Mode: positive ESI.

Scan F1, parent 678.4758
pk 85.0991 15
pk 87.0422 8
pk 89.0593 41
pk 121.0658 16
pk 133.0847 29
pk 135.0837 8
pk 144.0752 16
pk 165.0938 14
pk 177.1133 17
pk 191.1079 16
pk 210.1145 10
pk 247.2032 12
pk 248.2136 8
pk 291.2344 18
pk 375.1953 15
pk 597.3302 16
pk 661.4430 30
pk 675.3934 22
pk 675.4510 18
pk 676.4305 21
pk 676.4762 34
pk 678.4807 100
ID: Tentative composition C35H68NO11+. This scan alone may not settle the call. Observed at 6.4 min.

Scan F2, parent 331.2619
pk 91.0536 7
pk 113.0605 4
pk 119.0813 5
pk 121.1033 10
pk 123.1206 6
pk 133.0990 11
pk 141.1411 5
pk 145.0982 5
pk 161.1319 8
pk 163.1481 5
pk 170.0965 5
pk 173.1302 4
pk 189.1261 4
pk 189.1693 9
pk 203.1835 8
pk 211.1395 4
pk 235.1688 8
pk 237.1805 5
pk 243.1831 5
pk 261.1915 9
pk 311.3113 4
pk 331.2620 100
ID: Tentative composition C22H35O2+. Observed at 7.3 min.

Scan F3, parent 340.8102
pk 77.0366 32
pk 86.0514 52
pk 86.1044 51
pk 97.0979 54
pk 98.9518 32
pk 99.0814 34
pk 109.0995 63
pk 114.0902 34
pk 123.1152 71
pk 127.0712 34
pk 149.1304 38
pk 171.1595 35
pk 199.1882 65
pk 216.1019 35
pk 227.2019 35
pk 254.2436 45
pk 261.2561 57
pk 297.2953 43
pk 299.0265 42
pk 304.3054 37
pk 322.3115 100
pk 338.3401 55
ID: No confident formula. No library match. Observed at 8.4 min.

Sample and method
Organism or sample type: Homo sapiens
Acquired on: maXis
Study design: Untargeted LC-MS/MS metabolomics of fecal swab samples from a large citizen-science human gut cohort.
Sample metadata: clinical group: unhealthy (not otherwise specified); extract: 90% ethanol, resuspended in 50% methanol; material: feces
Title: AmericanGut3K dataset
Keywords: Fecal
